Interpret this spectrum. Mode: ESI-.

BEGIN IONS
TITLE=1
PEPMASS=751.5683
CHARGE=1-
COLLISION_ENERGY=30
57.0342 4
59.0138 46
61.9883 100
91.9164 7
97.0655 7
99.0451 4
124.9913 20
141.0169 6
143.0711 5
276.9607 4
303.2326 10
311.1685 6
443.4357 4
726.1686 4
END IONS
Fragments with one fitting formula: 143.0711 C7H11O3-, 97.0655 C6H9O-, 59.0138 C2H3O2-. Retention time: 11.5 min.

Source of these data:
Sample origin: Homo sapiens
Acquired on: Thermo Q Exactive Orbitrap
Clinical group: treatment-resistant depression
Material: blood serum
Treatment: ayahuasca
Sample: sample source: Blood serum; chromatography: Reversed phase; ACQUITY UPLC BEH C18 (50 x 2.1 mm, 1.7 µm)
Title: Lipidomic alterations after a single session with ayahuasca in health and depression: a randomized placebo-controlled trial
